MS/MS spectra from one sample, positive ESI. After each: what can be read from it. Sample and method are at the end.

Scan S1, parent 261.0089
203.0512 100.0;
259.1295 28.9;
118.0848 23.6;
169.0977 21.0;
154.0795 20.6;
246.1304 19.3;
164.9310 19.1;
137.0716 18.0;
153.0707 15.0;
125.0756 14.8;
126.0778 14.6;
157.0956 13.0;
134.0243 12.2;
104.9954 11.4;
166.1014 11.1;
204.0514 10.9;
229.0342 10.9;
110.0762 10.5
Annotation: No annotation. RT = 0.3 min

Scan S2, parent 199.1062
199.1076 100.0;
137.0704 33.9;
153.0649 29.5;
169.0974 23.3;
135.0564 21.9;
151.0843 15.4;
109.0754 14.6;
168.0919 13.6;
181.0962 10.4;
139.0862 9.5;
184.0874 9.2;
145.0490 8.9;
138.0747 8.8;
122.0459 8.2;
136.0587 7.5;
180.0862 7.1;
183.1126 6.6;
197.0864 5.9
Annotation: Candidate ion formulas, none certain: C9H15N2O3+ (score 0.37, explains 53%). RT = 0.3 min

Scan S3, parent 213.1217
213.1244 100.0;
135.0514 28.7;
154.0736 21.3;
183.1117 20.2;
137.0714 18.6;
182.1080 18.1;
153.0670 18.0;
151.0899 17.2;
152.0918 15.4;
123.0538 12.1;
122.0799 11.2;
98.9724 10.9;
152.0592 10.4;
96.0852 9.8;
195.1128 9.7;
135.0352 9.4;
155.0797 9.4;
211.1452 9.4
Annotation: Precursor loses CH2O to 183.1117. Fragments with one fitting formula: 122.0799 C4H12NO3+. RT = 0.3 min

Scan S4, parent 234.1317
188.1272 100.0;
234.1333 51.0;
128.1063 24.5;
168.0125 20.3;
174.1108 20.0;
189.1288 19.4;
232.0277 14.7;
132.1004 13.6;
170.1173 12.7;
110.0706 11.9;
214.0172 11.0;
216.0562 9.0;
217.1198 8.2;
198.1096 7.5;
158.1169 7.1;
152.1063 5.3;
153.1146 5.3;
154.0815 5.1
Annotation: Likely formula C10H19NO5 ([M+H]+, ion C10H20NO5+). This scan alone may not settle the call. RT = 0.5 min.
Peak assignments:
  234.1333 C10H20NO5+ precursor
  188.1272 C9H18NO3+ loss of CH2O2
  174.1108 C8H16NO3+ loss of C2H4O2
  170.1173 C9H16NO2+ loss of CH2O2 + H2O
  158.1169 C8H16NO2+ loss of C2H4O3
  152.1063 C9H14NO+ loss of CH6O4
  132.1004 C6H14NO2+
  128.1063 C7H14NO+

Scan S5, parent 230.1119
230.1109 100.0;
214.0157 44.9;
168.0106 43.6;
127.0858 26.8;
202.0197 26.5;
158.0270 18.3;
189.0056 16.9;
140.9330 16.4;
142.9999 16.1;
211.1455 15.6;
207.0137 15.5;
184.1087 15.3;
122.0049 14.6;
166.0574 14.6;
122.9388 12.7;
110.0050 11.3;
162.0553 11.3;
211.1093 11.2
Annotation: No annotation. RT = 0.5 min

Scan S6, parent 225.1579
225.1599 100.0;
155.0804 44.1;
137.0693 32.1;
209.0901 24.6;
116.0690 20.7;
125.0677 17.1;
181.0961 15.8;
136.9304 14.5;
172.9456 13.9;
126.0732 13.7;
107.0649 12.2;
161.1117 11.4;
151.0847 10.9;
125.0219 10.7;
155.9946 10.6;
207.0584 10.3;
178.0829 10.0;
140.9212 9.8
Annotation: Fragments with one fitting formula: 116.0690 C5H10NO2+. RT = 0.7 min

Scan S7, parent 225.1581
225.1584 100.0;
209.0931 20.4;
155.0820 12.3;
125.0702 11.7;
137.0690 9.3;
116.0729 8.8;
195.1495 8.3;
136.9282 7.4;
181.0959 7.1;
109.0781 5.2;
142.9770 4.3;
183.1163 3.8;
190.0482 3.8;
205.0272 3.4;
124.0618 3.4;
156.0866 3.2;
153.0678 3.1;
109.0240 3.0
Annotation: No confident match or formula. RT = 0.8 min

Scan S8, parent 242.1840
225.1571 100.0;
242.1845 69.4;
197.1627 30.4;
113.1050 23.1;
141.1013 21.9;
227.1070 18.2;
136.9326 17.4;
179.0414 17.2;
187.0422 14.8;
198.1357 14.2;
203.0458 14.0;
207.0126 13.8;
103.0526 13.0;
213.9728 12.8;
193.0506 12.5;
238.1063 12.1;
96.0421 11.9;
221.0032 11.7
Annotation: Precursor loses NH3 to 225.1571, CH3NO to 197.1627. RT = 0.8 min

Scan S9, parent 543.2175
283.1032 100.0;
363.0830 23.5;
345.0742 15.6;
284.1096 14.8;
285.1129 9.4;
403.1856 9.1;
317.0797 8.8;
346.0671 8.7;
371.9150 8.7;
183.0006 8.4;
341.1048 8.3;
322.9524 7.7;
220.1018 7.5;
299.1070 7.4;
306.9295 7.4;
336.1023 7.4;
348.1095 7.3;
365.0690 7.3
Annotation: Composition C28H32N4NaO6+; not identified further. This scan alone may not settle the call. RT = 2.0 min.
Peak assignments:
  348.1095 C21H15N3NaO+
  183.0006 C4H4N2NaO5+

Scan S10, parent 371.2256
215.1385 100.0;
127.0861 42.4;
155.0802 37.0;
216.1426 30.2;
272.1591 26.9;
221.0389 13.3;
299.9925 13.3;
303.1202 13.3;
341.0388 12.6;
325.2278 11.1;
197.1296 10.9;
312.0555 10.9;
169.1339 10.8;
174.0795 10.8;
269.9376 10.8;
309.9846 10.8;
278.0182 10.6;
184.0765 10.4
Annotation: Ion formula probably C17H31N4O5+. This scan alone may not settle the call. RT = 2.3 min.
Candidates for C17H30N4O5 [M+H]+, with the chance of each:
  CC(C)C(N)C(=O)NCC(=O)N1CCCC1C(=O)NC(C(=O)O)C(C)C (in silico) 0.12
  something else 0.88
Peak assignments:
  272.1591 C12H22N3O4+ loss of C5H9NO
  215.1385 C10H19N2O3+
  197.1296 C10H17N2O2+
  184.0765 C12H10NO+
  169.1339 C9H17N2O+
  155.0802 C7H11N2O2+
  127.0861 C6H11N2O+

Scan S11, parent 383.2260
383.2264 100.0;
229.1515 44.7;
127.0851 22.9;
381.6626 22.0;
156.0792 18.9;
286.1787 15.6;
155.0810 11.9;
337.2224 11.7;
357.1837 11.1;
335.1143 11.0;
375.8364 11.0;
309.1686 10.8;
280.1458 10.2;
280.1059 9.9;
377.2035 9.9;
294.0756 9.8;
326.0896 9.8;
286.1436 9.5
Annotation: Ion formula probably C18H31N4O5+. This scan alone may not settle the call. RT = 2.6 min.
Peak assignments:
  383.2264 C18H31N4O5+ precursor
  337.2224 C17H29N4O3+ loss of CH2O2
  286.1436 C17H20NO3+ loss of CH11N3O2
  280.1458 C17H18N3O+
  229.1515 C11H21N2O3+
  156.0792 C11H10N+
  155.0810 C7H11N2O2+
  127.0851 C6H11N2O+

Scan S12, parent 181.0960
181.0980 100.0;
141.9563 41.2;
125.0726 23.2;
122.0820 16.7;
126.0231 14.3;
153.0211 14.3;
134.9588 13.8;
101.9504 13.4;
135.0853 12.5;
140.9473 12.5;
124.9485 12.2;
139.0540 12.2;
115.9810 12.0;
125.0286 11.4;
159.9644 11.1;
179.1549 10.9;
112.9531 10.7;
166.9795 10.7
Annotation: Ion formula probably C9H13N2O2+. This scan alone may not settle the call. Some main peaks are unassigned, so the spectrum may be mixed. RT = 2.6 min

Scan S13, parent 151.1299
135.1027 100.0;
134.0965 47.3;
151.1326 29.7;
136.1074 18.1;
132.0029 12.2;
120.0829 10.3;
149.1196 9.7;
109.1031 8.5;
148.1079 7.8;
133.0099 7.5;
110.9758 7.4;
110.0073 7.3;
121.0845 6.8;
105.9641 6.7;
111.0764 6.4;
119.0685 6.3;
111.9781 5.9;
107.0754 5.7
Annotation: Fragments with one fitting formula: 121.0845 C5H13O3+. RT = 3.0 min

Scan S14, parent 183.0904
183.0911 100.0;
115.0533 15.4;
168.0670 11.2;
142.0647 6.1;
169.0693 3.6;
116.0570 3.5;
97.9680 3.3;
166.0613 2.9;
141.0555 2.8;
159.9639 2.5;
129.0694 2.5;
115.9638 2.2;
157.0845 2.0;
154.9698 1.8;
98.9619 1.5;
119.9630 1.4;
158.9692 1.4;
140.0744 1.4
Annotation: Composition C12H11N2+; not identified further. This scan alone may not settle the call. RT = 3.4 min.
Peak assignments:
  183.0911 C12H11N2+ precursor
  142.0647 C10H8N+ loss of C2H3N
  129.0694 C10H9+ loss of C2H2N2
  115.0533 C9H7+ loss of C3H4N2

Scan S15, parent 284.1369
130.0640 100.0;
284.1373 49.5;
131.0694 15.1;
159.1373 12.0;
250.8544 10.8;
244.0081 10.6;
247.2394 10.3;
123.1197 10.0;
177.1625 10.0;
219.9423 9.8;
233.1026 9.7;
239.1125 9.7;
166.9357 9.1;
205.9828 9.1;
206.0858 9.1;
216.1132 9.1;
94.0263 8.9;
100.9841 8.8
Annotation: [M+H]+ of C16H17N3O2: cyclo(L-Trp-L-Pro), O=C1NC(Cc2c[nH]c3ccccc23)C(=O)N2CCCC12, or an isomer much like it. Likely class: Carboxylic acids and derivatives. This scan alone may not settle the call. RT = 4.0 min.
Candidates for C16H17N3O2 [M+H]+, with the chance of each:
  cyclo(L-Trp-L-Pro), O=C1NC(Cc2c[nH]c3ccccc23)C(=O)N2CCCC12 0.91
  something else 0.09
Peak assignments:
  284.1373 C16H18N3O2+ precursor
  216.1132 C12H14N3O+ loss of C4H4O
  130.0640 C9H8N+

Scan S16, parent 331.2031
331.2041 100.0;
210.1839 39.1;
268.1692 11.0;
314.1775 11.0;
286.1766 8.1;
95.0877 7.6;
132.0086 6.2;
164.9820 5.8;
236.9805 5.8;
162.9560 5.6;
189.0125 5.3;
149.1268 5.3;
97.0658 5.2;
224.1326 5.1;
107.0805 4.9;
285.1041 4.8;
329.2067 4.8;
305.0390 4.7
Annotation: Candidate ion formulas, none certain: C19H27N2O3+ (score 0.58, explains 56%). Top candidate: [M+H]+ of C19H26N2O3. Assuming C19H27N2O3+: fragment formulas: 314.1775 C19H24NO3+, 286.1766 C18H24NO2+, 268.1692 C18H22NO+, 210.1839 C13H24NO+, 149.1268 C6H17N2O2+, 107.0805 C3H11N2O2+, 97.0658 C6H9O+. RT = 5.2 min

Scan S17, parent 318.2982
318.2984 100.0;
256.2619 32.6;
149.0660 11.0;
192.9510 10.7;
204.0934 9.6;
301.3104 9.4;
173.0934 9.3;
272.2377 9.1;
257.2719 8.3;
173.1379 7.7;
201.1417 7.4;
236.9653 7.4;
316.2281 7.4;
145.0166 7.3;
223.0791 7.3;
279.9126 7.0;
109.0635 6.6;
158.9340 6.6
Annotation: Ion formula probably C18H40NO3+. This scan alone may not settle the call. RT = 7.1 min

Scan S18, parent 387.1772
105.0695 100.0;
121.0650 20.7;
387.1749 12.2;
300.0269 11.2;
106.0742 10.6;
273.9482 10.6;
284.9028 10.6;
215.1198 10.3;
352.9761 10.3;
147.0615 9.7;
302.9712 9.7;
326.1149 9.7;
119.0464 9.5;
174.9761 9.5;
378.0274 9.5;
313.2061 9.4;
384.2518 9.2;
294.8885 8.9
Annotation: Ion formula probably C22H27O6+. This scan alone may not settle the call. RT = 7.2 min.
Candidates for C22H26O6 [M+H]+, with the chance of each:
  Cc1ccc(C2OC3COC(c4ccc(C)cc4)OC3C(C(O)CO)O2)cc1 0.28
  Cc1cccc(C2OC3COC(c4cccc(C)c4)OC3C(C(O)CO)O2)c1 0.05
  Cc1ccc(C2OC3COC(c4ccccc4C)OC3C(C(O)CO)O2)cc1 0.03
  something else 0.64
Peak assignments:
  387.1749 C22H27O6+ precursor
  121.0650 C8H9O+
  105.0695 C8H9+

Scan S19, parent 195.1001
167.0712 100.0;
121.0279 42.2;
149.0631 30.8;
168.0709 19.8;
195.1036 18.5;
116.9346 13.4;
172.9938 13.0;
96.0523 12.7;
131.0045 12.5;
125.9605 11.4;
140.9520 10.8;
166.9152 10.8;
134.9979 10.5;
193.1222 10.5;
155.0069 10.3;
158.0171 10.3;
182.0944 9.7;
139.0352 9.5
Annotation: Composition C11H15O3+; not identified further. This scan alone may not settle the call. Some main peaks are unassigned, so the spectrum may be mixed. RT = 7.9 min

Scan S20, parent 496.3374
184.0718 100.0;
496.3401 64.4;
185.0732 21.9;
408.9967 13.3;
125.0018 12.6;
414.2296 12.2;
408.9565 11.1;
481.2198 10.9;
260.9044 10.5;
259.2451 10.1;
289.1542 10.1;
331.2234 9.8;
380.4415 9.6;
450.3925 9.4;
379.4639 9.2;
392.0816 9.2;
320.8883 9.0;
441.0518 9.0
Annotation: Composition C24H51NO7P+; not identified further. This scan alone may not settle the call. RT = 9.0 min.
Peak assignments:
  496.3401 C24H51NO7P+ precursor
  331.2234 C21H31O3+
  184.0718 C5H15NO4P+

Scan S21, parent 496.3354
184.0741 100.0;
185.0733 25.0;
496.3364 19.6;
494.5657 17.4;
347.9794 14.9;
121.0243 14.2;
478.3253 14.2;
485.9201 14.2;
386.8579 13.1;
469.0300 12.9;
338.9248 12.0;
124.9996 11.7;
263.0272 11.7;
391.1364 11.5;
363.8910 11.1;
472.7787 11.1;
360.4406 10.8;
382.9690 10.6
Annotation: Composition C24H51NO7P+; not identified further. This scan alone may not settle the call. RT = 9.0 min

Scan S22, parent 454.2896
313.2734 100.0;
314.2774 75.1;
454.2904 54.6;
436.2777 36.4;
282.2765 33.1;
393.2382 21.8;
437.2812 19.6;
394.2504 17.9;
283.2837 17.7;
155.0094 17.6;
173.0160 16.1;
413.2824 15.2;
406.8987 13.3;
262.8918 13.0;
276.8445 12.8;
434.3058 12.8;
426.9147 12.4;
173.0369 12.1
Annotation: Tentatively the lipid LPE 16:0 (C21H44NO7P, [M+H]+). This scan alone may not settle the call. RT = 9.1 min.
Peak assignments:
  454.2904 C21H45NO7P+ precursor
  436.2777 C21H43NO6P+ loss of H2O
  393.2382 C19H38O6P+ loss of C2H7NO
  313.2734 C19H37O3+
  282.2765 C18H36NO+
  155.0094 C3H8O5P+

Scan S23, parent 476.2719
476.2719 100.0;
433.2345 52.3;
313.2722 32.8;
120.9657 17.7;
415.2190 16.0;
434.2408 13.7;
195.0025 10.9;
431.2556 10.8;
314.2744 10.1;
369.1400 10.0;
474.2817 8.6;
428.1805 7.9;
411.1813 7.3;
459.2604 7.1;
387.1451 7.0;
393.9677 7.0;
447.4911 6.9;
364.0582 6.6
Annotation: Tentatively the lipid LPE 16:0 (C21H44NO7P, [M+Na]+). RT = 9.1 min

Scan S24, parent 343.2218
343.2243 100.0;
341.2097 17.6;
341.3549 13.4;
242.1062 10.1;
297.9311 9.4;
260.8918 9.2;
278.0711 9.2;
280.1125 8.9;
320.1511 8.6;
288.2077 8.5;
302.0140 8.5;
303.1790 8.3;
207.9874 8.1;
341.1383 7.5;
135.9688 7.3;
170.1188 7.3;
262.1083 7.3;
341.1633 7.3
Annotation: Ion formula probably C20H32NaO3+. This scan alone may not settle the call. RT = 9.1 min

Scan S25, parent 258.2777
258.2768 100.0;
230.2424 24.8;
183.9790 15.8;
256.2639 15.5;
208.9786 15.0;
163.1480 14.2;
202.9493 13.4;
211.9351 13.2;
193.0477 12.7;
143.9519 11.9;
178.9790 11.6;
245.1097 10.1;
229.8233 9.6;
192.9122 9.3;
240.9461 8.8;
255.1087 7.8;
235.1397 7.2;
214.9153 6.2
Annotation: Ion formula probably C16H36NO+. This scan alone may not settle the call. RT = 9.2 min

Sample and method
Source: Fusobacterium periodonticum
MS platform: maXis
Material: biofilm extract
Title: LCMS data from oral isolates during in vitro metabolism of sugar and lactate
Keywords: oral bacteria
